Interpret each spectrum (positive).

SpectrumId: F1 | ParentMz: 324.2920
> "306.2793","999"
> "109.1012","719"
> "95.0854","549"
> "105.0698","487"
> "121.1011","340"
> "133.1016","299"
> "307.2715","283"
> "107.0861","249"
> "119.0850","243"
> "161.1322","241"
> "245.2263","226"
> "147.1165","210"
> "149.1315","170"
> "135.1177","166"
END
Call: Tentative composition C20H38NO2+. Retention time: 10.2 min.
Annotated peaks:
306.2793 C20H36NO+ (loss of H2O)
245.2263 C18H29+ (loss of C2H9NO2)
161.1322 C12H17+
149.1315 C11H17+
147.1165 C11H15+
135.1177 C10H15+
133.1016 C10H13+
121.1011 C9H13+
119.0850 C9H11+
109.1012 C8H13+
107.0861 C8H11+
105.0698 C8H9+
95.0854 C7H11+

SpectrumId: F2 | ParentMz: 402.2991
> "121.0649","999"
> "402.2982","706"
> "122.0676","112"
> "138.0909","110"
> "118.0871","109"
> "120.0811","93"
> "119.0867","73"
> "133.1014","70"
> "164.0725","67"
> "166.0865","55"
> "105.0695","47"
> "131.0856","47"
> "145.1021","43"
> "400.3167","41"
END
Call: Likely formula C25H39NO3 ([M+H]+, ion C25H40NO3+). Retention time: 11.4 min.
Annotated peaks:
402.2982 C25H40NO3+ (precursor)
166.0865 C9H12NO2+
145.1021 C11H13+
138.0909 C8H12NO+
133.1014 C10H13+
131.0856 C10H11+
121.0649 C8H9O+
120.0811 C8H10N+
119.0867 C9H11+
118.0871 C5H12NO2+
105.0695 C8H9+

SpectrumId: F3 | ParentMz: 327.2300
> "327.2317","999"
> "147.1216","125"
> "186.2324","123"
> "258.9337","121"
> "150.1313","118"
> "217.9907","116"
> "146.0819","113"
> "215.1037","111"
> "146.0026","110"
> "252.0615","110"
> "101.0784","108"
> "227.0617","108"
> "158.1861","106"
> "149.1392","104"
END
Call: Tentative composition C20H32NaO2+. This scan alone may not settle the call. Retention time: 10.7 min.

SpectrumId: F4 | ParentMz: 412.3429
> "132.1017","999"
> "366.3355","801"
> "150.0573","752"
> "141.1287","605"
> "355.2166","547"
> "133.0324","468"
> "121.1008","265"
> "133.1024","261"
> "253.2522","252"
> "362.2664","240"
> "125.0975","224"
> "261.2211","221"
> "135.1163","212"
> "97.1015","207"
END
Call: Tentative composition C24H46NO4+. Some main peaks are unassigned, so the spectrum may be mixed. Retention time: 10.7 min.

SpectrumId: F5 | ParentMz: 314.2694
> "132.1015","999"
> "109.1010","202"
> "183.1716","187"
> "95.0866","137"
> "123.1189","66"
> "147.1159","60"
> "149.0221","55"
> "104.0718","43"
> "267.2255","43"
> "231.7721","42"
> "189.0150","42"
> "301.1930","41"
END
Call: Likely formula C18H35NO3 ([M+H]+, ion C18H36NO3+). Class: Carboxylic acids and derivatives. Retention time: 10.0 min.
Annotated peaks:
147.1159 C11H15+
132.1015 C6H14NO2+
109.1010 C8H13+
104.0718 C4H10NO2+
95.0866 C7H11+
Chance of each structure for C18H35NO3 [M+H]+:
2-(dodecanoylamino)-3-methylpentanoic acid, CCCCCCCCCCCC(=O)NC(C(=O)O)C(C)CC, p=0.07
2-(dodecanoylamino)-4-methylpentanoic acid, CCCCCCCCCCCC(=O)NC(CC(C)C)C(=O)O, p=0.04
none of these, p=0.89

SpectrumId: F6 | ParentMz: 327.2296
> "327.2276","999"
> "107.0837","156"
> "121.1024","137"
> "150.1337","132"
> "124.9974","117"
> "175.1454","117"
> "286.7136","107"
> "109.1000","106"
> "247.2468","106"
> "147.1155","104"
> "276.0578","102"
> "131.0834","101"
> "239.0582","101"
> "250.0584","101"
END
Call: Composition C20H32NaO2+; not identified further. This ion alone may not settle the call. Retention time: 10.7 min.

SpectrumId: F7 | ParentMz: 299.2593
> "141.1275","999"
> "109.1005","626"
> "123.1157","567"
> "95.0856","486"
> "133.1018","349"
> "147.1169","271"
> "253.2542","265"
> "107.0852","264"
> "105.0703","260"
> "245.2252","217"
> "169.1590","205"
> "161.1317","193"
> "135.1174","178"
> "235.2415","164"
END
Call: Tentative composition C18H35O3+. Class: Fatty Acyls. Retention time: 10.6 min.
Annotated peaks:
253.2542 C17H33O+ (loss of CH2O2)
245.2252 C18H29+ (loss of 3 H2O)
235.2415 C17H31+ (loss of CH2O2 + H2O)
169.1590 C11H21O+
161.1317 C12H17+
147.1169 C11H15+
141.1275 C9H17O+
135.1174 C10H15+
133.1018 C10H13+
123.1157 C9H15+
109.1005 C8H13+
107.0852 C8H11+
105.0703 C8H9+
95.0856 C7H11+

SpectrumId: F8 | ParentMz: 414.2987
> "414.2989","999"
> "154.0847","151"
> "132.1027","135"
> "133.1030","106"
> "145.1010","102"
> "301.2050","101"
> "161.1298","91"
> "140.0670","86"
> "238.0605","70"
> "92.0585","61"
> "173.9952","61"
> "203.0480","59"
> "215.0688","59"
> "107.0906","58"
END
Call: Tentative composition C24H41NNaO3+. This ion alone may not settle the call. Retention time: 11.2 min.

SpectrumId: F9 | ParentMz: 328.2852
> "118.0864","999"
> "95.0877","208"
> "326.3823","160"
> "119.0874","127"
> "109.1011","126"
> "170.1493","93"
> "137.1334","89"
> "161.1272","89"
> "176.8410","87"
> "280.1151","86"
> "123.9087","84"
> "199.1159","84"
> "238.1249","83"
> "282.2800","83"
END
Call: Tentatively Val-C14:0, CCCCCCCCCCCCCC(=O)NC(C(=O)O)C(C)C or a related isomer (C19H37NO3, [M+H]+). Class: Carboxylic acids and derivatives. Retention time: 10.7 min.
Annotated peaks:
282.2800 C18H36NO+ (loss of CH2O2)
137.1334 C10H17+
118.0864 C5H12NO2+
109.1011 C8H13+
Chance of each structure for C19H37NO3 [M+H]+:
Val-C14:0, CCCCCCCCCCCCCC(=O)NC(C(=O)O)C(C)C, p=0.15
none of these, p=0.85

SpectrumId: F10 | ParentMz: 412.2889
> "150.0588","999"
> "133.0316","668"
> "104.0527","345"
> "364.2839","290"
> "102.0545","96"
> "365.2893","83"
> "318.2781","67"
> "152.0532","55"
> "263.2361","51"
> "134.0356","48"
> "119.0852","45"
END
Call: Tentatively the lipid FA 18:2 amide of methionine (C23H41NO3S, [M+H]+). Retention time: 11.3 min.
Annotated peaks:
364.2839 C22H38NO3+ (loss of CH4S)
318.2781 C21H36NO+ (loss of C2H6O2S)
263.2361 C18H31O+
152.0532 C8H10NS+
150.0588 C5H12NO2S+
133.0316 C5H9O2S+
119.0852 C9H11+
104.0527 C4H10NS+
102.0545 C4H8NO2+

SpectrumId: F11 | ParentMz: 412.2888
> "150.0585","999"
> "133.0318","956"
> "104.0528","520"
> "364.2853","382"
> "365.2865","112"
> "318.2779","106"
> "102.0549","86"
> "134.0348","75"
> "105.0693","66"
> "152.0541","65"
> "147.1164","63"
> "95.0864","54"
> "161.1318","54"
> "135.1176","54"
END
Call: Tentatively the lipid FA 18:2 amide of methionine (C23H41NO3S, [M+H]+). Retention time: 11.3 min.
Annotated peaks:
364.2853 C22H38NO3+ (loss of CH4S)
318.2779 C21H36NO+ (loss of C2H6O2S)
161.1318 C12H17+
152.0541 C8H10NS+
150.0585 C5H12NO2S+
147.1164 C11H15+
135.1176 C10H15+
133.0318 C5H9O2S+
105.0693 C8H9+
104.0528 C4H10NS+
102.0549 C4H8NO2+
95.0864 C7H11+

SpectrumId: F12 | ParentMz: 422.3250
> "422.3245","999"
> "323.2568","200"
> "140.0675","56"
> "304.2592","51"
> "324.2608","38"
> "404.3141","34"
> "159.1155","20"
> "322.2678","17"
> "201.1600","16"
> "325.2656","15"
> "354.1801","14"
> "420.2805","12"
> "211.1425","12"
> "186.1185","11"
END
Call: Tentative composition C23H45NNaO4+. This ion alone may not settle the call. Retention time: 10.1 min.
Annotated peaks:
422.3245 C23H45NNaO4+ (precursor)
404.3141 C23H43NNaO3+ (loss of H2O)
304.2592 C18H35NNaO+
140.0675 C5H11NNaO2+

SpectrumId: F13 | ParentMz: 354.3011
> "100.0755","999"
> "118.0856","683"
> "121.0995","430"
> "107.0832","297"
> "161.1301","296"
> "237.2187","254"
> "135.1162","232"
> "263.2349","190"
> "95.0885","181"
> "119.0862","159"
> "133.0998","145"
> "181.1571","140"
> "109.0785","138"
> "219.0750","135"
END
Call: Likely formula C21H39NO3 ([M+H]+, ion C21H40NO3+). Some main peaks are unassigned, so the spectrum may be mixed. Retention time: 11.0 min.

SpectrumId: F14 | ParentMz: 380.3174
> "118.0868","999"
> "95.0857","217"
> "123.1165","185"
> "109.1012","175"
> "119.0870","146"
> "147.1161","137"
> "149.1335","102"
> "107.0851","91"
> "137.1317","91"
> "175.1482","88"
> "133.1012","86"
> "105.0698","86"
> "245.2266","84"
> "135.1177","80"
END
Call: Tentatively the lipid FA 18:2 amide of norvaline (C23H41NO3, [M+H]+). Retention time: 11.4 min.
Annotated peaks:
245.2266 C18H29+
175.1482 C13H19+
149.1335 C11H17+
147.1161 C11H15+
137.1317 C10H17+
135.1177 C10H15+
133.1012 C10H13+
123.1165 C9H15+
118.0868 C5H12NO2+
109.1012 C8H13+
107.0851 C8H11+
105.0698 C8H9+
95.0857 C7H11+

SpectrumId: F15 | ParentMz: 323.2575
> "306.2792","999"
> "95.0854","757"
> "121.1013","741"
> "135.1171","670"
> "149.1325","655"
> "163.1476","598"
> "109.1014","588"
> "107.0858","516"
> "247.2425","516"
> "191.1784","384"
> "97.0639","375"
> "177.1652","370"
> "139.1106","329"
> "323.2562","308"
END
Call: Composition C20H35O3+; not identified further. Retention time: 10.3 min.
Annotated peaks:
323.2562 C20H35O3+ (precursor)
247.2425 C18H31+ (loss of C2H4O3)
191.1784 C14H23+
163.1476 C12H19+
149.1325 C11H17+
139.1106 C9H15O+
135.1171 C10H15+
121.1013 C9H13+
109.1014 C8H13+
107.0858 C8H11+
97.0639 C6H9O+
95.0854 C7H11+

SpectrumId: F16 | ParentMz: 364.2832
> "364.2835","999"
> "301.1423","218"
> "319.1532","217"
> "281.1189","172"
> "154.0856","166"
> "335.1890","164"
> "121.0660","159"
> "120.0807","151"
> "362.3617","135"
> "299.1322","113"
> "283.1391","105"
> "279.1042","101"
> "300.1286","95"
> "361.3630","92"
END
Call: Composition C20H39NNaO3+; not identified further. This ion alone may not settle the call. Retention time: 11.2 min.

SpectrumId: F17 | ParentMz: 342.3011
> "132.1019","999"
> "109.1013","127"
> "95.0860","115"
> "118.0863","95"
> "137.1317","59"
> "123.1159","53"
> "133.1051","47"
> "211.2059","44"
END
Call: Likely formula C20H39NO3 ([M+H]+, ion C20H40NO3+). Class: Carboxylic acids and derivatives. Retention time: 11.2 min.
Annotated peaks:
211.2059 C14H27O+
137.1317 C10H17+
132.1019 C6H14NO2+
123.1159 C9H15+
118.0863 C5H12NO2+
109.1013 C8H13+
95.0860 C7H11+

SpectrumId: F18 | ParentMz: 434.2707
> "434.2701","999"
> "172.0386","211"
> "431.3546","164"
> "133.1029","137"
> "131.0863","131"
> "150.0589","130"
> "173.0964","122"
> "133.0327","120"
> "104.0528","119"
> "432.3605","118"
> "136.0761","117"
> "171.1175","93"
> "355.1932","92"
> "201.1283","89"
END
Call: Composition C23H41NNaO3S+; not identified further. Class: Carboxylic acids and derivatives. This ion alone may not settle the call. Retention time: 11.3 min.
Annotated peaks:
434.2701 C23H41NNaO3S+ (precursor)
201.1283 C14H17O+
173.0964 C12H13O+
171.1175 C13H15+
150.0589 C5H12NO2S+
136.0761 C8H10NO+
133.0327 C5H9O2S+
131.0863 C10H11+
104.0528 C4H10NS+

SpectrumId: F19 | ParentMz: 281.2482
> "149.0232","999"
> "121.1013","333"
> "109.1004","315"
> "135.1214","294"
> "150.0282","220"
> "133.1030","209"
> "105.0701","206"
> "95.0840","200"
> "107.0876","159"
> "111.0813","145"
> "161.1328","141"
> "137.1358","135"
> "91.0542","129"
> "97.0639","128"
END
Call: Tentative composition C18H33O2+. Some main peaks are unassigned, so the spectrum may be mixed. Retention time: 10.6 min.

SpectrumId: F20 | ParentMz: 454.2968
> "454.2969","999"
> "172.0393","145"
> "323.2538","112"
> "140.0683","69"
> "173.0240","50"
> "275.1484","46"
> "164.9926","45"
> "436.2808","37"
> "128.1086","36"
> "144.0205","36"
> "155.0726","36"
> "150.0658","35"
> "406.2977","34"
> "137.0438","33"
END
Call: Composition C23H45NNaO4S+; not identified further. This ion alone may not settle the call. Retention time: 10.0 min.

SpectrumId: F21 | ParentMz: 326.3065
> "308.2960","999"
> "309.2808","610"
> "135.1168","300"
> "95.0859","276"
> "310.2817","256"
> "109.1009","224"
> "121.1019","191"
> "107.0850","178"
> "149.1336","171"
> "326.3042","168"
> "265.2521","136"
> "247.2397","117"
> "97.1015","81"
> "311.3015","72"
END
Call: Tentatively the lipid NAE 18:1 (C20H39NO2, [M+H]+). Retention time: 11.0 min.
Annotated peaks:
326.3042 C20H40NO2+ (precursor)
309.2808 C20H37O2+ (loss of NH3)
308.2960 C20H38NO+ (loss of H2O)
265.2521 C18H33O+ (loss of C2H7NO)
247.2397 C18H31+ (loss of C2H9NO2)
149.1336 C11H17+
135.1168 C10H15+
121.1019 C9H13+
109.1009 C8H13+
107.0850 C8H11+
97.1015 C7H13+
95.0859 C7H11+

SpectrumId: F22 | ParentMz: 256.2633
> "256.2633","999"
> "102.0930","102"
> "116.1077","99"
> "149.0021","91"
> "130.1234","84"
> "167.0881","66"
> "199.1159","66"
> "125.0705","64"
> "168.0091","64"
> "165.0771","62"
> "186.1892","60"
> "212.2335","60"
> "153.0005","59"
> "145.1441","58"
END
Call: Tentative composition C16H34NO+. This scan alone may not settle the call. Retention time: 11.3 min.

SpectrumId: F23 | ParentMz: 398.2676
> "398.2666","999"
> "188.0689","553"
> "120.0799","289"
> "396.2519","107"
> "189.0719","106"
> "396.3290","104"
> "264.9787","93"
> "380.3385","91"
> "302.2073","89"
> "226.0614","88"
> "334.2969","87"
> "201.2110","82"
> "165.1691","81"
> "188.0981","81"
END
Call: Composition C23H37NNaO3+; not identified further. This ion alone may not settle the call. Retention time: 11.2 min.

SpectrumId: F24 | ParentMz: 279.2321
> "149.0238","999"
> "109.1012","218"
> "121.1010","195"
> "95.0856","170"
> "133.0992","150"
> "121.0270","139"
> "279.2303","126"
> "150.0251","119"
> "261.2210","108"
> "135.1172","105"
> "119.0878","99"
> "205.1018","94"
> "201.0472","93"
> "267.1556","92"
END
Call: Tentative composition C18H31O2+. Retention time: 11.1 min.

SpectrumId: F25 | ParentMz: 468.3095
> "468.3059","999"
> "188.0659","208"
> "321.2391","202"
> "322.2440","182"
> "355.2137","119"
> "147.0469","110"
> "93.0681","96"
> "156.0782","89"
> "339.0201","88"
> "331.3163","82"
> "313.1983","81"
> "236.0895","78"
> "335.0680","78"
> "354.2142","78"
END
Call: Tentative composition C27H43NNaO4+. This ion alone may not settle the call. Retention time: 10.8 min.

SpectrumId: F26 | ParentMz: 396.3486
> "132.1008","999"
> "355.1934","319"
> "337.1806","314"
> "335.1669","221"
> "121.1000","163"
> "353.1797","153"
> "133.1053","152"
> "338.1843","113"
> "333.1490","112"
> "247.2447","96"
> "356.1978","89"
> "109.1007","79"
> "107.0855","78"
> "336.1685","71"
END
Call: Tentative composition C24H46NO3+. Some main peaks are unassigned, so the spectrum may be mixed. Retention time: 10.4 min.

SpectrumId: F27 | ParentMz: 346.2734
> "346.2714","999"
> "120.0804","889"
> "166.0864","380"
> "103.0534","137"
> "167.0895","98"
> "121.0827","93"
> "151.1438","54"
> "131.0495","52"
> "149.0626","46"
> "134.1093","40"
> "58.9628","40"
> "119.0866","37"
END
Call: Likely formula C22H35NO2 ([M+H]+, ion C22H36NO2+). Class: Carboxylic acids and derivatives. Retention time: 10.2 min.
Annotated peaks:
346.2714 C22H36NO2+ (precursor)
166.0864 C9H12NO2+
131.0495 C9H7O+
120.0804 C8H10N+
119.0866 C9H11+
103.0534 C8H7+
Chance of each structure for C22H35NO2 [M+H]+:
CCCCCCCCCCC=CCNC(Cc1ccccc1)C(=O)O, p=0.11
none of these, p=0.89

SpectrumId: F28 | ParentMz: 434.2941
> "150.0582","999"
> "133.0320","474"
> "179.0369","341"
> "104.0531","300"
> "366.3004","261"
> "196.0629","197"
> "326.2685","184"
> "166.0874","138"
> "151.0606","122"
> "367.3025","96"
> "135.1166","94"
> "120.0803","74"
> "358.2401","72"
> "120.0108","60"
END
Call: Likely formula C22H43NO5S ([M+H]+, ion C22H44NO5S+). Class: Carboxylic acids and derivatives. Retention time: 10.0 min.
Annotated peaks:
366.3004 C22H40NO3+ (loss of H4O2S)
358.2401 C19H36NO3S+ (loss of C3H8O2)
326.2685 C19H36NO3+
196.0629 C6H14NO4S+
179.0369 C6H11O4S+
166.0874 C9H12NO2+
150.0582 C5H12NO2S+
135.1166 C10H15+
133.0320 C5H9O2S+
120.0803 C8H10N+
120.0108 C3H6NO2S+
104.0531 C4H10NS+
Chance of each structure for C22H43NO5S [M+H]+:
CCCCCCCCCCCCCCCC(=O)NC(CSCC(O)CO)C(=O)O, p=0.23
4-ethylsulfonyl-2-(hexadecanoylamino)butanoic acid, CCCCCCCCCCCCCCCC(=O)NC(CCS(=O)(=O)CC)C(=O)O, p=0.23
CCCCCCCCCCCCCCCC(=O)NC(CSC(C)C(O)O)C(=O)O, p=0.05
CCCCCCCCCCCCCCCC(=O)NC(CSC(CO)CO)C(=O)O, p=0.04
none of these, p=0.45

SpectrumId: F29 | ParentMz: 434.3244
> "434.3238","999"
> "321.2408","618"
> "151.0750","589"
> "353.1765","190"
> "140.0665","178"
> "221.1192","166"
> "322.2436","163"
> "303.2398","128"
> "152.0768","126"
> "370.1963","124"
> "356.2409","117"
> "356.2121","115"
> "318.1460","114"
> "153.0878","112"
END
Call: Tentative composition C26H44NO4+. This scan alone may not settle the call. Retention time: 10.8 min.

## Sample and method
The study covers: Homo sapiens, Rattus norvegicus
Instrument: maXis
Preparation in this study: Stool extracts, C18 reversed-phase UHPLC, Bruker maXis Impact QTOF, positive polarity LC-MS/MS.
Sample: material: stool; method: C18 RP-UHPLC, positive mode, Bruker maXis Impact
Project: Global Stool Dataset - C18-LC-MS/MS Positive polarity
